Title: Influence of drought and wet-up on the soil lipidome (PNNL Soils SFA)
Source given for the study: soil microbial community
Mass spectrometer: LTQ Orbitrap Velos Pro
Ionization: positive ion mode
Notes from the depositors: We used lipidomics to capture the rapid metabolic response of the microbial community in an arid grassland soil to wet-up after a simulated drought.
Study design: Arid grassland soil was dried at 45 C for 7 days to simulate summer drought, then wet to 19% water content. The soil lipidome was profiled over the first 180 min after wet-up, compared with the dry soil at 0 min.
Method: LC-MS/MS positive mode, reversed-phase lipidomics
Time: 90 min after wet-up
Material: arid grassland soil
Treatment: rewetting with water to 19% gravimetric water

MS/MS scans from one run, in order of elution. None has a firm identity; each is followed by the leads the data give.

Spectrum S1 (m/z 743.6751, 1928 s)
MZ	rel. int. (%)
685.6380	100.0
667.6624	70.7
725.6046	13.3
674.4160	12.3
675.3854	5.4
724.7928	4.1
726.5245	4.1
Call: Best ion formula, uncertain: C49H88N2NaO+. A better scan would help confirm this.

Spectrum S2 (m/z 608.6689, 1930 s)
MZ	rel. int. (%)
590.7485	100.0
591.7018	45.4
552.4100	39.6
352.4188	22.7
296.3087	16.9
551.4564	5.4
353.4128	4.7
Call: Likely inorganic or metal-containing ion. A better scan would help confirm this.

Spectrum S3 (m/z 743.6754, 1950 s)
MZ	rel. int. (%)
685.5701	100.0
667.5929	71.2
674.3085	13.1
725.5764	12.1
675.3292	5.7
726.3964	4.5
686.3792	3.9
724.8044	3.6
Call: Best ion formula, uncertain: C49H88N2NaO+. A better scan would help confirm this. Much of the strong signal is not assigned to this ion.

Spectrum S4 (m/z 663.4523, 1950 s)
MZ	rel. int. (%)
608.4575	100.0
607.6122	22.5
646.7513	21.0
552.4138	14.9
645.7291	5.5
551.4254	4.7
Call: Ion formula C42H64O4P+; adduct and structure open. A better scan would help confirm this. Much of the strong signal is not assigned to this ion.

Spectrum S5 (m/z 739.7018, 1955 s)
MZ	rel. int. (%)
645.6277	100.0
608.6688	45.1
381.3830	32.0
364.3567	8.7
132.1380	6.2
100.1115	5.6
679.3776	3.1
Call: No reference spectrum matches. Formula candidates: C49H91N2O2+ (78% of fragment height). Small ions: 132.1380 C7H18NO+, 100.1115 C6H14N+.

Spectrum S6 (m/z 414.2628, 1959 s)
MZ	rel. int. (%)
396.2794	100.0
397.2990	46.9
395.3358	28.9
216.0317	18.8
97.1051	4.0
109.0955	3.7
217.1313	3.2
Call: Ion formula C25H36NO4+; adduct and structure open. A better scan would help confirm this. Much of the strong signal is not assigned to this ion.

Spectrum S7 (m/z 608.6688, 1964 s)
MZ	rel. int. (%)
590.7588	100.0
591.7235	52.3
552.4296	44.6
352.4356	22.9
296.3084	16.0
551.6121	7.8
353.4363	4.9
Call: Likely inorganic or metal-containing ion. A better scan would help confirm this.

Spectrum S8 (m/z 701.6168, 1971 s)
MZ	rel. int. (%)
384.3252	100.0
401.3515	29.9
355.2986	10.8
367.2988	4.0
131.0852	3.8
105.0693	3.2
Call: Tentatively CCCCCCC(O)CCCCCCCCCCC(=O)NCc1cccc(CNC(=O)CCCCCCCCCCC(O)CCCCCC)c1 or a related isomer (C44H80N2O4, [M+H]+). Likely class: Fatty Acyls.
Chance of each structure for C44H80N2O4 [M+H]+: 0.53 CCCCCCC(O)CCCCCCCCCCC(=O)NCc1cccc(CNC(=O)CCCCCCCCCCC(O)CCCCCC)c1; 0.47 other
Peak formulas, by exact mass: 355.2986: C25H39O+; 367.2988: C26H39O+; 384.3252: C26H42NO+; 401.3515: C26H45N2O+

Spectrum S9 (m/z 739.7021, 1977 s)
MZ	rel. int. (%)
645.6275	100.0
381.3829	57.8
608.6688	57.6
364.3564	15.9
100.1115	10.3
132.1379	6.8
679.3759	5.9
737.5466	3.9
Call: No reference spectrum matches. Formula candidates: C49H91N2O2+ (77% of fragment height). Small ions: 132.1379 C7H18NO+, 100.1115 C6H14N+.

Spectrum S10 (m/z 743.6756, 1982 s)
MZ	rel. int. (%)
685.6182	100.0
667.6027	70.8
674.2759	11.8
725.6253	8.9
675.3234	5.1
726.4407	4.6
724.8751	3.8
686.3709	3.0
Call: Best ion formula, uncertain: C49H88N2NaO+. A better scan would help confirm this.

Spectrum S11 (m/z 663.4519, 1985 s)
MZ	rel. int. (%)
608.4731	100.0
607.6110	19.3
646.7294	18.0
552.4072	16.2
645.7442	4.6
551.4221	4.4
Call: Ion formula C42H64O4P+; adduct and structure open. A better scan would help confirm this. Much of the strong signal is not assigned to this ion.

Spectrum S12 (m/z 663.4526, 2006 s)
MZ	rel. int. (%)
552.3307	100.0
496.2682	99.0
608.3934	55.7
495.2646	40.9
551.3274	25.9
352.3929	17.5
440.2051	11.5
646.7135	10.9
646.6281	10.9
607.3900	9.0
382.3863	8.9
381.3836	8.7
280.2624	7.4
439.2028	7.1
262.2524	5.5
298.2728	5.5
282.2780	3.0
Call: Ion formula C42H64O4P+; adduct and structure open. Much of the strong signal is not assigned to this ion.

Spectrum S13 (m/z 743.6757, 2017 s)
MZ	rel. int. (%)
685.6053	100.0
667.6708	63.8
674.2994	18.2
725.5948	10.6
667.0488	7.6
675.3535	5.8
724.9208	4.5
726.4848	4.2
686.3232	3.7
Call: Best ion formula, uncertain: C49H88N2NaO+. A better scan would help confirm this.

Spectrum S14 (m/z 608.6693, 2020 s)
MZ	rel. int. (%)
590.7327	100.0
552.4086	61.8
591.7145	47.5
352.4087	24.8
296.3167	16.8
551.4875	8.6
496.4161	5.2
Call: Likely inorganic or metal-containing ion. A better scan would help confirm this.

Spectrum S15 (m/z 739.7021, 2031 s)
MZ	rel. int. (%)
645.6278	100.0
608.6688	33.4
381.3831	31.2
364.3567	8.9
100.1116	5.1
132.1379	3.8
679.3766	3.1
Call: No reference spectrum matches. Formula candidates: C49H91N2O2+ (81% of fragment height). If C49H91N2O2+: main product ions: 645.6278 C42H81N2O2+, 608.6688 C41H86NO+, 381.3831 C24H49N2O+, 364.3567 C24H46NO+, 100.1116 C6H14N+.

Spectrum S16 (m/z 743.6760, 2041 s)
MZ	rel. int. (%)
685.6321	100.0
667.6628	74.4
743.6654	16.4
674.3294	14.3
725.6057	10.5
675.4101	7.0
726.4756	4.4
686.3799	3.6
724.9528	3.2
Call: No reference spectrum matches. Formula candidates: C44H92N2O4P+ (49% of fragment height).
